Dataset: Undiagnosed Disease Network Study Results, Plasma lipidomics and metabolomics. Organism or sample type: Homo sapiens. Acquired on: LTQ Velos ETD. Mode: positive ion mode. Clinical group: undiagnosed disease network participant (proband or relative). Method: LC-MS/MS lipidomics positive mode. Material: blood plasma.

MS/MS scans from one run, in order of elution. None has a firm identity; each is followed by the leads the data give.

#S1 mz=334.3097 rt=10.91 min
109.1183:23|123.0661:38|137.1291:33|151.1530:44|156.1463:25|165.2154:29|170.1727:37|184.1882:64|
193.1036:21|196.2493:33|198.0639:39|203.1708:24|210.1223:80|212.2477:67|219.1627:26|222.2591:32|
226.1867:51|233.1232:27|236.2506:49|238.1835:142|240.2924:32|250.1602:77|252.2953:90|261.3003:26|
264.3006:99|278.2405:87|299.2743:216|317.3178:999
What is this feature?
Best ion formula, uncertain: C22H40NO+. Some main peaks are unassigned, so the spectrum may be mixed.

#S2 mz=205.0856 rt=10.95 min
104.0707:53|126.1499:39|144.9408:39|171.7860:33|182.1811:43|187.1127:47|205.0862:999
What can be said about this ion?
Best ion formula, uncertain: C12H13O3+. This scan alone may not settle the call.

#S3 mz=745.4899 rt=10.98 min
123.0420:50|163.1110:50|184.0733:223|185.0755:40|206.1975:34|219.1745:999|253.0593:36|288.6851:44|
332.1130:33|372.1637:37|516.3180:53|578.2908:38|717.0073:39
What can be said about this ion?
Best ion formula, uncertain: C44H65N4O6+. Another ion of the same compound would help confirm this.
Peaks:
163.1110 = C11H15O+
184.0733 = C9H12O4+•
219.1745 = C15H23O+

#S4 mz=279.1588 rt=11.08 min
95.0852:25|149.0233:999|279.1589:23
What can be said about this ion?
[M+H]+ of C16H22O4; a weak lead is Dibutyl phthalate, CCCCOC(=O)c1ccccc1C(=O)OCCCC or something close to it. Likely class: Benzene and substituted derivatives.
Peaks:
149.0233 = C8H5O3+
279.1589 = precursor
Possible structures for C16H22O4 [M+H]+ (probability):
Dibutyl phthalate, CCCCOC(=O)c1ccccc1C(=O)OCCCC (0.52)
Diisobutyl phthalate, CC(C)COC(=O)c1ccccc1C(=O)OCC(C)C (0.07)
MEHP, CCCCC(CC)COC(=O)c1ccccc1C(=O)O (0.05)
other (0.36)

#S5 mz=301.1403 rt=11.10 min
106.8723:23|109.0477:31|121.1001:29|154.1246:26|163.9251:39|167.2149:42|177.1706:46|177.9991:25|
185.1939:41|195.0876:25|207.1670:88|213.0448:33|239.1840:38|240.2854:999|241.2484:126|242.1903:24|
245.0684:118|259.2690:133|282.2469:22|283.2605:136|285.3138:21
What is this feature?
Best ion formula, uncertain: C16H22NaO4+. This scan alone may not settle the call.

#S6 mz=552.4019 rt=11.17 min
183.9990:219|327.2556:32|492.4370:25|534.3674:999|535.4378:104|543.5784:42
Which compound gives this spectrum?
Composition C28H59NO7P+; not identified further. Likely class: Glycerophospholipids. This scan alone may not settle the call.

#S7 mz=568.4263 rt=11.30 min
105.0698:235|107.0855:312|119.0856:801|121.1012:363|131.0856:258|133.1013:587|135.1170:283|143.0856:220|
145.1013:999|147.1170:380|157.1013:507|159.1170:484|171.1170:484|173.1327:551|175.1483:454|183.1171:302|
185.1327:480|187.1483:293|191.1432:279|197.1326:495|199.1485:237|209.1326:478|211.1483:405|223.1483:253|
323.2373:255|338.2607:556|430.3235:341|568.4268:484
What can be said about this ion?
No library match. Tentative formulas, best first: C36H59NO2P+ (100% of fragment height). Low-mass fragments fit 173.1327 C13H17+, 171.1170 C13H15+, 159.1170 C12H15+, 157.1013 C12H13+, 147.1170 C11H15+, 145.1013 C11H13+, 143.0856 C11H11+, 135.1170 C10H15+, 133.1013 C10H13+, 131.0856 C10H11+, 121.1012 C9H13+, 119.0856 C9H11+, 107.0855 C8H11+, 105.0698 C8H9+.

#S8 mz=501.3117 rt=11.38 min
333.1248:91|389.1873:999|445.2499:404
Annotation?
Likely formula C30H45O4P ([M+H]+, ion C30H46O4P+).
Peaks:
333.1248 = C18H22O4P+
389.1873 = C22H30O4P+
445.2499 = C26H38O4P+ loss of C4H8
Possible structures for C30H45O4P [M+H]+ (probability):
CC1c2cc(C(C)(C)C)cc(C(C)(C)C)c2OP(=O)(O)Oc2c1cc(C(C)(C)C)cc2C(C)(C)C (0.22)
Cc1c(C(C)(C)C)cc(C(C)(C)C)c2c1-c1c(C)c(C(C)(C)C)cc(C(C)(C)C)c1OP(=O)(O)O2 (0.06)
CC(C)(C)c1cc2c(c(C(C)(C)C)c1)OP(=O)(O)Oc1c(cc(C(C)(C)C)cc1C(C)(C)C)CC2 (0.04)
other (0.68)

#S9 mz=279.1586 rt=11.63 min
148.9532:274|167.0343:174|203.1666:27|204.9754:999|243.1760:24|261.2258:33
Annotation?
Composition C16H23O4+; not identified further. This scan alone may not settle the call. Some main peaks are unassigned, so the spectrum may be mixed.

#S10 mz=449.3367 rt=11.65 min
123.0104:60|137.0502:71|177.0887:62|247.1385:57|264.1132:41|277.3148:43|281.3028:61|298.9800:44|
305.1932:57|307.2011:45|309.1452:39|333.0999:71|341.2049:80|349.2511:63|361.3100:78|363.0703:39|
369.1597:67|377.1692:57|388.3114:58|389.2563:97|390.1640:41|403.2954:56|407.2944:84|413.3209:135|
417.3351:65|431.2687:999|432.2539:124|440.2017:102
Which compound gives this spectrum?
Best ion formula, uncertain: C26H45N2O4+. This scan alone may not settle the call. Some main peaks are unassigned, so the spectrum may be mixed.

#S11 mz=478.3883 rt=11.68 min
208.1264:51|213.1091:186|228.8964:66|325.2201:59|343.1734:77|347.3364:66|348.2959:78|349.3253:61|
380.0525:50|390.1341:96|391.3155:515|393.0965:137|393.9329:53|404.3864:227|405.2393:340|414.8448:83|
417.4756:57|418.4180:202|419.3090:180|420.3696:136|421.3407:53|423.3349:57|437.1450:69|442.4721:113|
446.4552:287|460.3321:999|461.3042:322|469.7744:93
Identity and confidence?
Best ion formula, uncertain: C29H52NO4+. This scan alone may not settle the call. Some main peaks are unassigned, so the spectrum may be mixed.

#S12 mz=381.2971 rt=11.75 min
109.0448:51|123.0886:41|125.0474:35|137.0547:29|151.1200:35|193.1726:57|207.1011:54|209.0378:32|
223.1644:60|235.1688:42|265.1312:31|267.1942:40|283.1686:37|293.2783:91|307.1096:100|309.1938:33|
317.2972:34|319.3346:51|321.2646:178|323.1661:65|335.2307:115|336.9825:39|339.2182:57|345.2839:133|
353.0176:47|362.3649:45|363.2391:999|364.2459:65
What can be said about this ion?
Best ion formula, uncertain: C21H42NaO4+. This scan alone may not settle the call. Some main peaks are unassigned, so the spectrum may be mixed.

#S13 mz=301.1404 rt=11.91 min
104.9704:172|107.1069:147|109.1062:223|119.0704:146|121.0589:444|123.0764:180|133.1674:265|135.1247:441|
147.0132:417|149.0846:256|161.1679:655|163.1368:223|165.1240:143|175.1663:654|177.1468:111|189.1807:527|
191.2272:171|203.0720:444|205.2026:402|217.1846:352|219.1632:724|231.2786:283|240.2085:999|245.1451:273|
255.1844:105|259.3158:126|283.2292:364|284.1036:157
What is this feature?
Composition C16H22NaO4+; not identified further. This scan alone may not settle the call. Some main peaks are unassigned, so the spectrum may be mixed.

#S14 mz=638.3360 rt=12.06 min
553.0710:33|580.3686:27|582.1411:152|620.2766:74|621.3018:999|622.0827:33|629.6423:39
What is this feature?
Best ion formula, uncertain: C33H54NO7P2+. Another ion of the same compound would help confirm this.

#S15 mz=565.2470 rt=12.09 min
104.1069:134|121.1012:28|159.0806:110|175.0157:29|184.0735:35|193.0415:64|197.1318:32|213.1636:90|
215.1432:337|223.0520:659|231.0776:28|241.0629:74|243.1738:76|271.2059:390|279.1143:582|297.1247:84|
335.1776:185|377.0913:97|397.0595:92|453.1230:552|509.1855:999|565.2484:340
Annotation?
Best ion formula, uncertain: C29H43O7P2+.
Peaks:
159.0806 = C11H11O+
213.1636 = C16H21+
215.1432 = C15H19O+
223.0520 = C11H12O3P+
241.0629 = C11H14O4P+
243.1738 = C17H23O+
271.2059 = C19H27O+
279.1143 = C15H20O3P+
297.1247 = C15H22O4P+
335.1776 = C19H28O3P+
377.0913 = C15H23O7P2+
397.0595 = C17H19O7P2+
453.1230 = C21H27O7P2+
509.1855 = C25H35O7P2+ loss of C4H8
565.2484 = precursor

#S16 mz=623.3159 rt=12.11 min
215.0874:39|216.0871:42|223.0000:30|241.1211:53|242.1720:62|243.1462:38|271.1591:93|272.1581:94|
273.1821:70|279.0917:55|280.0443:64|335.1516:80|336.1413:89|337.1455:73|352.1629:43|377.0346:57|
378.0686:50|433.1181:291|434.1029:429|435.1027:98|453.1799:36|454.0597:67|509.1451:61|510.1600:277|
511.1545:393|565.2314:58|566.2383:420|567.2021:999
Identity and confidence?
Composition C33H51O7P2+; not identified further. What was isolated is the M+2 isotope of that ion.

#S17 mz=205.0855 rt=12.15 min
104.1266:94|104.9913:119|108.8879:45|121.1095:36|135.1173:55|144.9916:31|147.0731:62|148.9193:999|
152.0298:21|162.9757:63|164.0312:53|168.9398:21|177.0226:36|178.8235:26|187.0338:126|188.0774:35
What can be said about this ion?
Best ion formula, uncertain: C12H13O3+. This scan alone may not settle the call. Some main peaks are unassigned, so the spectrum may be mixed.

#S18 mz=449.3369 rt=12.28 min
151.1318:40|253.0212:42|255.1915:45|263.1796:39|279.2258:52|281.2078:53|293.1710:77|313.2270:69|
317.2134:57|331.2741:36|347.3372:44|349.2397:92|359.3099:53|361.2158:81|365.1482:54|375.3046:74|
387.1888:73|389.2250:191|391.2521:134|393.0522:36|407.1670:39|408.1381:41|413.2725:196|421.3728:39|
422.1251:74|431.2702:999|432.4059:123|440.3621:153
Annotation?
Best ion formula, uncertain: C26H45N2O4+. This scan alone may not settle the call. Some main peaks are unassigned, so the spectrum may be mixed.

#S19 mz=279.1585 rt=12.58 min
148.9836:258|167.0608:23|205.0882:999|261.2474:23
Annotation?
Best ion formula, uncertain: C16H23O4+. Some main peaks are unassigned, so the spectrum may be mixed.
